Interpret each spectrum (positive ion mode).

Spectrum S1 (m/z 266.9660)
266.966 4 precursor
248.956 5 C3H7O9P2+
169.993 4
168.990 95 C3H6O6P+
140.995 100 C2H6O5P+
98.984 26 H4O4P+
Interpretation: Likely 2,3-Bisphosphoglyceric acid, O=C(O)C(COP(=O)(O)O)OP(=O)(O)O (C3H8O10P2, [M+H]+). Likely class: Organic phosphonic acids and derivatives. (p = 0.77). Eluted at 76 s.
Ranked candidates for C3H8O10P2 [M+H]+: 2,3-Bisphosphoglyceric acid, O=C(O)C(COP(=O)(O)O)OP(=O)(O)O: 77%; 1,3-Bisphosphoglyceric acid, O=C(OP(=O)(O)O)C(O)COP(=O)(O)O: 9%; (1,2-dihydroxy-3-oxo-3-phosphonooxypropyl)phosphonic acid, O=C(OP(=O)(O)O)C(O)C(O)P(=O)(O)O: 3%; none of these: 11%

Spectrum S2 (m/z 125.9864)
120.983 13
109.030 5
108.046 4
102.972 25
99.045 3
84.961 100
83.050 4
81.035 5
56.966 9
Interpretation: Reads as calcium adduct ion (CaC3H4NO2+). (p = 0.65). Eluted at 77 s.

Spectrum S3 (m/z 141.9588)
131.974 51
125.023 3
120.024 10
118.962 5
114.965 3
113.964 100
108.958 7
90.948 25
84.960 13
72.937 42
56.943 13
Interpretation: Likely inorganic or metal-containing ion. (p = 0.80). Eluted at 78 s.

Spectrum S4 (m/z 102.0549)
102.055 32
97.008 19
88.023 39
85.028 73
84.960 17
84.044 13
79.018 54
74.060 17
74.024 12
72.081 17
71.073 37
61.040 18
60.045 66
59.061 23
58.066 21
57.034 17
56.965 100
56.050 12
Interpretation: The ion is C4H8NO2+. Some main peaks are unassigned, so the spectrum may be mixed. Eluted at 80 s.

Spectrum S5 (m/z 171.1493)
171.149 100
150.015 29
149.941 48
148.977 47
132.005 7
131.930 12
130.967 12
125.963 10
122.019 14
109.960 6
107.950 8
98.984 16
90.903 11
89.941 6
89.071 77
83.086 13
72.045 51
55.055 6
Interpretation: Tentative composition C9H19N2O+. This scan alone may not settle the call. Eluted at 81 s.

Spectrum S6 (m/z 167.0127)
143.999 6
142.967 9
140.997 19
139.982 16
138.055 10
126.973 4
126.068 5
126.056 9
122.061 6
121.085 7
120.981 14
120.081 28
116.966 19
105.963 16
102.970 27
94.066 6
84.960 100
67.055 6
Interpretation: Likely inorganic or metal-containing ion. (p = 0.80). Eluted at 81 s.

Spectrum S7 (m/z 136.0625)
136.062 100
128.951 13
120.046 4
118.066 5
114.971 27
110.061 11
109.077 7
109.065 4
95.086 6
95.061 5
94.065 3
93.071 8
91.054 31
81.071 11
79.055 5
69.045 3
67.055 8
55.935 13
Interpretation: Tentative composition C5H6N5+. This spectrum alone may not be enough to confirm it. Eluted at 81 s.

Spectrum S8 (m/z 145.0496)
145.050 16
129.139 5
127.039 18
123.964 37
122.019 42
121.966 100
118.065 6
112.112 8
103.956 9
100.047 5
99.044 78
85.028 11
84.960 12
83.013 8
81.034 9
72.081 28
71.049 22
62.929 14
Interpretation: The ion is C6H9O4+. Some main peaks are unassigned, so the spectrum may be mixed. Eluted at 82 s.

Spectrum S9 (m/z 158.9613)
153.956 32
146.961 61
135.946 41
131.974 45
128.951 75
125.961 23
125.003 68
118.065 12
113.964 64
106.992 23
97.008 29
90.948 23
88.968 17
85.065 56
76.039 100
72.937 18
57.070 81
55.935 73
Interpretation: Likely inorganic or metal-containing ion. (p = 0.80). Eluted at 82 s.

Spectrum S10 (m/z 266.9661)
266.966 4 precursor
248.956 5 C3H7O9P2+
169.993 5
168.990 92 C3H6O6P+
140.995 100 C2H6O5P+
98.984 25 H4O4P+
Interpretation: Likely 2,3-Bisphosphoglyceric acid, O=C(O)C(COP(=O)(O)O)OP(=O)(O)O (C3H8O10P2, [M+H]+). Likely class: Organic phosphonic acids and derivatives. (p = 0.77). Eluted at 89 s.
Ranked candidates for C3H8O10P2 [M+H]+: 2,3-Bisphosphoglyceric acid, O=C(O)C(COP(=O)(O)O)OP(=O)(O)O: 77%; 1,3-Bisphosphoglyceric acid, O=C(OP(=O)(O)O)C(O)COP(=O)(O)O: 9%; (1,2-dihydroxy-3-oxo-3-phosphonooxypropyl)phosphonic acid, O=C(OP(=O)(O)O)C(O)C(O)P(=O)(O)O: 3%; none of these: 11%

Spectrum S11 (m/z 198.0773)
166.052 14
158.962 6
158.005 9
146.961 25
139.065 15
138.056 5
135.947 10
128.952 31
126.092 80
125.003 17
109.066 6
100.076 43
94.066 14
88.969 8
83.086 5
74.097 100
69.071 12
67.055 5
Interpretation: Tentative composition C9H12NO4+. Eluted at 89 s.

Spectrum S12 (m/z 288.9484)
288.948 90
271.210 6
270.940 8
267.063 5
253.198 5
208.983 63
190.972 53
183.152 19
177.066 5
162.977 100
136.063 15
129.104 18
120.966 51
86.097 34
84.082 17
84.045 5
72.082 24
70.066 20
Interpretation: Mass differences fit HPO3 to 208.983, H3PO4 to 190.972. Small ions: 86.097 C5H12N+, 84.082 C5H10N+, 72.082 C4H10N+, 70.066 C4H8N+. Possible markers: 86.097 (leucine or isoleucine immonium), 84.082 (lysine or pipecolate immonium), 70.066 (proline immonium). Formula: undetermined. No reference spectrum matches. Eluted at 91 s.

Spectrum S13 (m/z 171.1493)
171.149 100 precursor
150.015 31
149.941 40
148.977 33
144.104 6
131.930 13
130.967 13
126.091 18 C7H12NO+
125.963 7
122.020 16
107.952 5
98.984 12
90.904 10
89.071 76 C3H9N2O+
83.086 16 C6H11+
72.081 15 C4H10N+
72.045 46 C3H6NO+
55.055 8 C4H7+
Interpretation: [M+H]+ of C9H18N2O; a weak lead is 3-Cyclohexyl-1,1-dimethylurea, CN(C)C(=O)NC1CCCCC1 or something close to it. This scan alone may not settle the call. (p = 0.61). Eluted at 91 s.
Ranked candidates for C9H18N2O [M+H]+: 3-Cyclohexyl-1,1-dimethylurea, CN(C)C(=O)NC1CCCCC1: 41%; none of these: 59%

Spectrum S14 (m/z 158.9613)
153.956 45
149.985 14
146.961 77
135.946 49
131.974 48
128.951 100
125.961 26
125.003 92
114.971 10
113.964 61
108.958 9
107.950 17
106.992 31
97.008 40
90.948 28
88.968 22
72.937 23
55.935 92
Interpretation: Likely inorganic or metal-containing ion. (p = 0.80). Eluted at 93 s.

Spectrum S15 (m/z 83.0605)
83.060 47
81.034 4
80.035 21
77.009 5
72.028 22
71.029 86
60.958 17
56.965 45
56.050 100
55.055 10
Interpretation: Mass differences fit HCN to 56.050. Small ions: 56.050 C3H6N+, 55.055 C4H7+. Formula: undetermined. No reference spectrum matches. Eluted at 96 s.

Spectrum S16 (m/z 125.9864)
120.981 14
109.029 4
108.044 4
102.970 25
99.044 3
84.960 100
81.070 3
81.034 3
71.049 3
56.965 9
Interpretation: Reads as calcium adduct ion (CaC3H4NO2+). (p = 0.65). Eluted at 97 s.

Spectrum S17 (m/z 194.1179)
194.118 100 precursor
190.965 3
188.928 4
172.953 9
171.961 2
170.975 3
154.944 3
149.963 2
136.048 5
135.044 51 C8H7O2+
109.959 10
107.050 2 C7H7O+
91.054 5 C7H7+
89.061 2
76.040 3 C2H6NO2+
59.050 29 C3H7O+
58.066 19 C3H8N+
57.034 2
Interpretation: C11H16NO2+; most likely C11H15NO2 as [M+H]+. No structure assigned. (p = 0.86). Eluted at 100 s.

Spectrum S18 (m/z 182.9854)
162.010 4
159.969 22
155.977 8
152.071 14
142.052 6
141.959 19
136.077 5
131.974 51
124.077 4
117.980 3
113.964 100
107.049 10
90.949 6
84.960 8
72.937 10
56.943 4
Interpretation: Likely inorganic or metal-containing ion. (p = 0.80). Eluted at 101 s.

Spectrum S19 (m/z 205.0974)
205.097 100 precursor
189.076 6
188.071 37 C11H10NO2+
174.075 12
173.071 96 C10H9N2O+
147.082 4
147.066 4
146.062 30
145.078 4
144.082 4
131.054 5
118.066 3
103.059 3
Interpretation: The ion is C11H13N2O2+. Likely class: Indoles and derivatives. This scan alone may not settle the call. (p = 0.98). Eluted at 103 s.

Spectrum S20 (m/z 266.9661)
266.966 5 precursor
248.956 4 C3H7O9P2+
169.993 4
168.990 92 C3H6O6P+
141.998 3
140.995 100 C2H6O5P+
98.984 23 H4O4P+
Interpretation: Likely 2,3-Bisphosphoglyceric acid, O=C(O)C(COP(=O)(O)O)OP(=O)(O)O (C3H8O10P2, [M+H]+). Likely class: Organic phosphonic acids and derivatives. (p = 0.77). Eluted at 105 s.
Ranked candidates for C3H8O10P2 [M+H]+: 2,3-Bisphosphoglyceric acid, O=C(O)C(COP(=O)(O)O)OP(=O)(O)O: 77%; 1,3-Bisphosphoglyceric acid, O=C(OP(=O)(O)O)C(O)COP(=O)(O)O: 9%; (1,2-dihydroxy-3-oxo-3-phosphonooxypropyl)phosphonic acid, O=C(OP(=O)(O)O)C(O)C(O)P(=O)(O)O: 3%; none of these: 11%

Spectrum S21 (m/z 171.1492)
171.149 100 precursor
150.014 38
149.942 29
148.977 36
132.005 8
131.932 7
130.968 15
125.963 8
122.021 17
107.952 7
97.065 10 C6H9O+
90.904 8
89.071 91 C3H9N2O+
83.086 19 C6H11+
76.040 8
72.045 56 C3H6NO+
69.070 11 C5H9+
55.055 8 C4H7+
Interpretation: Tentatively 3-Cyclohexyl-1,1-dimethylurea, CN(C)C(=O)NC1CCCCC1 (C9H18N2O, [M+H]+). (p = 0.60). Eluted at 105 s.
Ranked candidates for C9H18N2O [M+H]+: 3-Cyclohexyl-1,1-dimethylurea, CN(C)C(=O)NC1CCCCC1: 60%; none of these: 40%

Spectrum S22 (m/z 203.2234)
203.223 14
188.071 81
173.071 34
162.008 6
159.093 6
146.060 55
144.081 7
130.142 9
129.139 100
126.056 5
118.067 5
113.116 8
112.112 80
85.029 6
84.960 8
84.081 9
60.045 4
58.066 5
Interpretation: C10H26N4, seen as [M+H]+; assigned to Spermine, NCCCNCCCCNCCCN. Some main peaks are unassigned, so the spectrum may be mixed. Eluted at 106 s.

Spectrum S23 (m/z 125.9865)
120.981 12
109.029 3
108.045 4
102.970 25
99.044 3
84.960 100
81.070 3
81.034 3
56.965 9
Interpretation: Reads as calcium adduct ion (CaC3H4NO2+). (p = 0.65). Eluted at 108 s.

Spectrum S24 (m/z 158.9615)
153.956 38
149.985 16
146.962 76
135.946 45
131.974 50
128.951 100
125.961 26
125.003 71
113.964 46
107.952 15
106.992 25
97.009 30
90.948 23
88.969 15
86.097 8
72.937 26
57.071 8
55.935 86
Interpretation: Likely inorganic or metal-containing ion. (p = 0.80). Eluted at 110 s.

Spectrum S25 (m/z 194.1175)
194.118 100 precursor
190.966 3
188.927 3
172.953 5
171.961 2
168.020 4
153.950 3
150.008 5
149.964 3
136.049 4
135.044 49 C8H7O2+
113.964 2
109.959 11
107.050 1
91.055 3 C7H7+
58.066 13 C3H8N+
Interpretation: Tentative composition C11H16NO2+. (p = 0.88). Eluted at 111 s.
Ranked candidates for C11H16NO2 [M]+: (4-carboxyphenyl)methyl-trimethylazanium, C[N+](C)(C)Cc1ccc(C(=O)O)cc1: 26%; (3-carboxyphenyl)methyl-trimethylazanium, C[N+](C)(C)Cc1cccc(C(=O)O)c1: 3%; none of these: 71%

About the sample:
Organism: Mus musculus
Instrument: Q-Exactive
Preparation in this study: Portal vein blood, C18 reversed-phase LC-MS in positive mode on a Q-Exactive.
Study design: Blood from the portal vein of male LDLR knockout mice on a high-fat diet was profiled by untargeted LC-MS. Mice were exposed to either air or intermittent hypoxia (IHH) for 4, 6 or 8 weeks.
Sample: method: C18 reversed-phase, positive mode, Q-Exactive; latitude and longitude as deposited: 32.84 N, 117.26 W; treatment: intermittent hypoxia (IHH); genotype: LDLR knockout; material: portal vein blood; medium: high-fat diet; time: 6 weeks
Study: Mouse Blood Metabolites
